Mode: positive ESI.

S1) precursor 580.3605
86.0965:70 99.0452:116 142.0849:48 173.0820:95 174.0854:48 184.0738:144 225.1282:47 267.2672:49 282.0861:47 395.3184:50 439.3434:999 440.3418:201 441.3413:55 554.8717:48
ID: Tentative composition C28H55NO9P+. Estimated probability 0.59. Elutes at 467 s.
Peak formulas, by exact mass: 86.0965 = C5H12N+; 99.0452 = C5H7O2+; 173.0820 = C8H13O4+; 184.0738 = C5H15NO4P+; 225.1282 = C16H17O+; 439.3434 = C26H47O5+

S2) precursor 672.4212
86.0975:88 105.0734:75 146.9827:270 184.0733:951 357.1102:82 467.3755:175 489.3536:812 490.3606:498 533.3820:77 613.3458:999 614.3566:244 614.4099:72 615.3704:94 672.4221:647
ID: The ion is C33H64NNaO9P+. Likely class: Glycerophospholipids. Estimated probability 0.99. Elutes at 471 s.
Peak formulas, by exact mass: 86.0975 = C5H12N+; 146.9827 = C2H5NaO4P+; 467.3755 = C28H51O5+; 533.3820 = C30H54NaO6+; 672.4221 = C33H64NNaO9P+ precursor

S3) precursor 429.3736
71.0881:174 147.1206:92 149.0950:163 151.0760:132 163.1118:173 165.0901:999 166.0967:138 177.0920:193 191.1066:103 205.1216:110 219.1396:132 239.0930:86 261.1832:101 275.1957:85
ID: Tentative composition C29H49O2+. Elutes at 647 s.

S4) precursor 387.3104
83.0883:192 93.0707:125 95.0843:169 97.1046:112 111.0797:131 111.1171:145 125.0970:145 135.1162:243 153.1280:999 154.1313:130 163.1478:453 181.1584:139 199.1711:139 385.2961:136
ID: Tentative composition C22H43O5+. Estimated probability 0.77. Elutes at 445 s.
Peak formulas, by exact mass: 93.0707 = C7H9+; 111.0797 = C7H11O+; 111.1171 = C8H15+; 125.0970 = C8H13O+; 135.1162 = C10H15+; 153.1280 = C10H17O+; 163.1478 = C12H19+; 181.1584 = C12H21O+
Ranked candidates for C22H42O5 [M+H]+: 3-(10-hydroxydecanoyloxy)dodecanoic acid, CCCCCCCCCC(CC(=O)O)OC(=O)CCCCCCCCCO (0.23); 3-hydroxydecanoyl 3-hydroxydodecanoate, CCCCCCCCCC(O)CC(=O)OC(=O)CC(O)CCCCCCC (0.04); other (0.73)

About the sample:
MS platform: impact
Study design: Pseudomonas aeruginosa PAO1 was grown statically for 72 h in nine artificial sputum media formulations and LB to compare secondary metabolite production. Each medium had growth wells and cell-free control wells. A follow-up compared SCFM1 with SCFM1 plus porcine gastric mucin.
Medium: Romling artificial sputum medium
Run type: medium control
Time: 72 h
Setting: static 24-well plate, 37 C
Study: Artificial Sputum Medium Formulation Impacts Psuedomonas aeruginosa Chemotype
